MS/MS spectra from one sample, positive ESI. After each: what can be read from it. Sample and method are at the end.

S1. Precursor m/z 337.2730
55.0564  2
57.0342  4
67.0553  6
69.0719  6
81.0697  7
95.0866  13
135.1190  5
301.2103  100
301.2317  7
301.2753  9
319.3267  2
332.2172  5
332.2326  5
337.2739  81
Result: Tentative composition C21H37O3+. A better scan would help confirm this. Much of the strong signal is not assigned to this ion. Retention 134 s.

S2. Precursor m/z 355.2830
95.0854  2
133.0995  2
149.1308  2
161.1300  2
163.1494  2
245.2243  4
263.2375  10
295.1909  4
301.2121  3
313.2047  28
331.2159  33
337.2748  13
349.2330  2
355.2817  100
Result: Tentative composition C21H39O4+. Retention 134 s.

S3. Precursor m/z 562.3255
86.0965  1
162.9549  4 (C2H5KO4P+)
274.2725  1
341.3043  7 (C21H41O3+)
341.3264  1
347.3133  2
471.3028  10 (C24H49KO4P+)
503.2522  21 (C23H45KO7P+)
504.3411  1
522.3578  9 (C26H53NO7P+)
523.3680  1
530.3785  32
562.3267  100 (precursor)
Result: Tentative composition C26H54KNO7P+. Another ion of the same compound would help confirm this. Retention 135 s.

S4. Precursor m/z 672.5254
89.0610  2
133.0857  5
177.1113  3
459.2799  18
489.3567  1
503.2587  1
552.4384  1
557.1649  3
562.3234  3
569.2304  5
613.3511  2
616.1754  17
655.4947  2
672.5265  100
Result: Ion C34H74NO11+, likely [M+NH4]+ of C34H70O11; structure open. Retention 135 s.

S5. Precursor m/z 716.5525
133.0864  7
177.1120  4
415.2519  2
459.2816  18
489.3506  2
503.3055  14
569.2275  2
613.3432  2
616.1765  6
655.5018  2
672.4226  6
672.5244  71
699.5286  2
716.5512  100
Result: Tentative composition C36H78NO12+. Retention 136 s.

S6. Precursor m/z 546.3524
86.0975  1
146.9820  10 (C2H5NaO4P+)
341.3062  14 (C21H41O3+)
363.2865  1
487.2811  45 (C23H45NaO7P+)
527.3796  1
531.2736  1
531.3823  1
544.6077  1
546.3532  100 (precursor)
Result: Probably LPC 18:0, C26H54NO7P, as [M+Na]+. Retention 137 s.

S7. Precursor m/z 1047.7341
184.0734  3 (C5H15NO4P+)
415.2541  3
506.3610  1
524.3704  12
546.3540  1
628.4984  15
1047.7365  100 (precursor)
Result: Probably LPC 18:0 or its isomer PC O-18:0, C26H54NO7P, as [2M+H]+. Another ion of the same compound would help confirm this. Retention 138 s.

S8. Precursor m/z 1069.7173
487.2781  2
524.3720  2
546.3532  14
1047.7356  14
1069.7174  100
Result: Tentative composition C52H108N2NaO14P2+. Retention 138 s.

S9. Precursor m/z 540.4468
89.0603  4
133.0858  11
177.1121  5
221.1382  1
239.1492  1
283.1757  2
327.2022  45 (C14H31O8+)
522.3560  1
523.4198  7 (C28H59O8+)
538.7240  1
540.4479  100 (precursor)
Result: Ion C28H62NO8+, likely [M+NH4]+ of C28H58O8; structure open. Retention 146 s.
Structure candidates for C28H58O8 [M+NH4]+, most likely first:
  CCCCCCCCCCCCCCOCCOCCOCCOCCOCCOCCOCCO: 26%
  CCCCCCCCCCCCC(C)OCCOCCOCCOCCOCCOCCOCCO (in silico): 6%
  not listed: 68%

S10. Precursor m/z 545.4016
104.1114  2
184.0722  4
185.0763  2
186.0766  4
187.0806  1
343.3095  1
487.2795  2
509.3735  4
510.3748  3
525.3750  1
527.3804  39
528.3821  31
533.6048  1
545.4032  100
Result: Tentative composition C28H58NaO8+. Another ion of the same compound would help confirm this. Retention 147 s.

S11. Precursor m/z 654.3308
337.0244  6
393.0869  7 (C15H23O8P2+)
469.1181  5 (C21H27O8P2+)
525.1797  21 (C25H35O8P2+)
581.2411  66 (C29H43O8P2+)
635.2679  3
637.3029  100 (C33H51O8P2+)
638.3613  6
638.5840  2
638.7443  2
638.9523  7
639.1487  4
639.3381  3
654.3297  18 (precursor)
Result: [M+NH4]+ of C33H50O8P2; best candidate, uncertain: CC(C)(C)c1ccc(OP2(=O)OCC3(CO2)COP(=O)(Oc2ccc(C(C)(C)C)cc2C(C)(C)C)OC3)c(C(C)(C)C)c1. Retention 156 s.
Structure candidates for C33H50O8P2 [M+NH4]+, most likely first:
  CC(C)(C)c1ccc(OP2(=O)OCC3(CO2)COP(=O)(Oc2ccc(C(C)(C)C)cc2C(C)(C)C)OC3)c(C(C)(C)C)c1: 63%
  not listed: 37%

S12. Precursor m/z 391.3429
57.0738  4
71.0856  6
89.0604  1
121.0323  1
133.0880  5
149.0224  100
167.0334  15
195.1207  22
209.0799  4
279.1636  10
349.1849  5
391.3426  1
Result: Tentative composition C22H47O5+. A better scan would help confirm this. Retention 156 s.

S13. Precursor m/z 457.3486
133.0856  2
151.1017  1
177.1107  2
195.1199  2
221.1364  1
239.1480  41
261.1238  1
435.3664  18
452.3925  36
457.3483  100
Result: Ion C24H50NaO6+, likely [M+Na]+ of C24H50O6; structure open. Retention 157 s.

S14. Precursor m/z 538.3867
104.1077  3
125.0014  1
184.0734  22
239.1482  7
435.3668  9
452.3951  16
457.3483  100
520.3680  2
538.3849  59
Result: The ion is C27H57NO7P+. A better scan would help confirm this. Retention 157 s.

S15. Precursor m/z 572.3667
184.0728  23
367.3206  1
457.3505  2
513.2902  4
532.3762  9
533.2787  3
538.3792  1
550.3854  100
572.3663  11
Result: Tentative composition C30H55NO7P+. A better scan would help confirm this. Much of the strong signal is not assigned to this ion. Retention 157 s.

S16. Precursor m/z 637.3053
337.0237  6 (C11H15O8P2+)
393.0864  6 (C15H23O8P2+)
469.1179  3 (C21H27O8P2+)
525.1802  19 (C25H35O8P2+)
581.2418  67 (C29H43O8P2+)
635.2652  1
637.3035  100 (precursor)
Result: Tentative composition C33H51O8P2+. Another ion of the same compound would help confirm this. Retention 158 s.

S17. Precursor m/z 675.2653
239.0464  1
337.0209  21
393.0863  16
469.1146  10 (C21H27O8P2+)
525.1786  44
581.2416  98
637.3028  55
675.2587  100 (precursor)
Result: Tentative composition C33H50KO8P2+. Another ion of the same compound would help confirm this. Retention 158 s.

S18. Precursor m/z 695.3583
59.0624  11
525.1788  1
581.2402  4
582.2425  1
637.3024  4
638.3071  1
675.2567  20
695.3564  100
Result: Tentative composition C35H57N2O8P2+. Another ion of the same compound would help confirm this. Retention 158 s.

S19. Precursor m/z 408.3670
89.0604  11
133.0854  16
149.0230  2
151.0955  3
177.1117  6
195.1226  100 (C8H19O5+)
391.3415  47 (C22H47O5+)
408.3686  25 (precursor)
Result: Tentatively 2-[2-[2-(2-tetradecoxyethoxy)ethoxy]ethoxy]ethanol, CCCCCCCCCCCCCCOCCOCCOCCOCCO or a related isomer (C22H46O5, [M+NH4]+). Likely class: Organooxygen compounds. Retention 159 s.
Structure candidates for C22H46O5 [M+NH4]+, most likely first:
  2-[2-[2-(2-tetradecoxyethoxy)ethoxy]ethoxy]ethanol, CCCCCCCCCCCCCCOCCOCCOCCOCCO: 51%
  not listed: 49%

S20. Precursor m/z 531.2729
117.0696  1
119.0857  68 (C9H11+)
133.0646  13 (C9H9O+)
135.0805  2
195.1220  11 (C8H19O5+)
235.1485  3 (C18H19+)
243.0995  2
263.1277  9 (C15H19O4+)
307.1174  4 (C16H19O6+)
391.3420  10
397.2012  8 (C24H29O5+)
408.3670  6
411.1815  7 (C24H27O6+)
531.2737  100 (precursor)
Result: Tentative composition C33H39O6+. Another ion of the same compound would help confirm this. Retention 159 s.

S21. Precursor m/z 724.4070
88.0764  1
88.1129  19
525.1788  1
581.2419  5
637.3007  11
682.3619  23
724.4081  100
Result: Losses from the precursor: C3H6 to 682.3619. Small ions: 88.1129 C5H14N+. Tentative formulas, best first: C41H58NO10+ (100% of fragment height). Retention 161 s.

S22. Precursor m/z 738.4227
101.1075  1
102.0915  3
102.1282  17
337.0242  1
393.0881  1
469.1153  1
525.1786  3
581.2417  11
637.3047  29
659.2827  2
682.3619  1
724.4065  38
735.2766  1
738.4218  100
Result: Small ions: 102.1282 C6H16N+. Tentative formulas, best first: C42H60NO10+ (87% of fragment height). Retention 161 s.

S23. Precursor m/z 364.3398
89.0602  18
107.0687  2
133.0854  7
151.0960  100 (C6H15O4+)
347.3145  20 (C20H43O4+)
364.3412  15 (precursor)
Result: [M+NH4]+ of C20H42O4; probably 2-[2-(2-tetradecoxyethoxy)ethoxy]ethanol, CCCCCCCCCCCCCCOCCOCCOCCO or a near isomer. Likely class: Organooxygen compounds. Retention 162 s.
Structure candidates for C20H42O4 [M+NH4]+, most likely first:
  2-[2-(2-tetradecoxyethoxy)ethoxy]ethanol, CCCCCCCCCCCCCCOCCOCCOCCO: 72%
  not listed: 28%

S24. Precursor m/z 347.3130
89.0599  17
133.0837  6
151.0962  100 (C6H15O4+)
157.0137  4
305.2322  26
Result: Tentative composition C20H43O4+. A better scan would help confirm this. Retention 166 s.
Structure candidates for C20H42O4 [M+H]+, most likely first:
  2-[2-(2-tetradecoxyethoxy)ethoxy]ethanol, CCCCCCCCCCCCCCOCCOCCOCCO: 25%
  2-[2-(2-tetradecan-2-yloxyethoxy)ethoxy]ethanol, CCCCCCCCCCCCC(C)OCCOCCOCCO: 3%
  not listed: 72%

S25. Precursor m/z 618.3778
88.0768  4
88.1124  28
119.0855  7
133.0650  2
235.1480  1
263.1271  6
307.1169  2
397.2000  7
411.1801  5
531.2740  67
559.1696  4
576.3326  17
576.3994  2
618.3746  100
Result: Losses from the precursor: C3H6 to 576.3326. Small ions: 119.0855 C9H11+, 88.1124 C5H14N+, 88.0768 C4H10NO+. Tentative formulas, best first: C31H57NO9P+ (88% of fragment height). Retention 169 s.

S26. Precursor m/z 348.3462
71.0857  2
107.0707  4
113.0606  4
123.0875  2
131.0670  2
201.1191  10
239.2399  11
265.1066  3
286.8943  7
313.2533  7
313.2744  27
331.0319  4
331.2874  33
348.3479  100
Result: Small ions: 113.0606 C6H9O2+, 107.0707 C4H11O3+, 71.0857 C5H11+. Retention 172 s.

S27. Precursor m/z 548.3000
119.0850  33 (C9H11+)
133.0642  13 (C9H9O+)
135.0800  1
235.1478  1
243.0992  2
247.1334  2
263.1269  11 (C15H19O4+)
307.1165  3
381.2057  3
397.1999  19 (C24H29O5+)
411.1775  5
510.3895  29
531.2718  100 (C33H39O6+)
548.3002  6 (precursor)
Result: Ion C33H42NO6+, likely [M+NH4]+ of C33H38O6; structure open. Retention 176 s.

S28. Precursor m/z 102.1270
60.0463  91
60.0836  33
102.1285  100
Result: Tentative composition C6H16N+. Retention 177 s.

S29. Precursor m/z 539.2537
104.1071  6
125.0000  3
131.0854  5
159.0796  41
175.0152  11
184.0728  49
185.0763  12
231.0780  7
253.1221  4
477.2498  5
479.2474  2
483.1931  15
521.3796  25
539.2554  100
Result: Losses from the precursor: C4H8 to 483.1931. Small ions: 131.0854 C10H11+, 104.1071 C5H14NO+. Retention 178 s.

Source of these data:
Sample origin: Mus musculus
Study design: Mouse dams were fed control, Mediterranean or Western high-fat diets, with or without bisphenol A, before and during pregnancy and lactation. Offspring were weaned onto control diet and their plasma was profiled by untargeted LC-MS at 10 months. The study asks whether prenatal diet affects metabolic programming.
Sample metadata: treatment: maternal Western high-fat diet, no BPA; material: plasma; time: 10 months
Dataset: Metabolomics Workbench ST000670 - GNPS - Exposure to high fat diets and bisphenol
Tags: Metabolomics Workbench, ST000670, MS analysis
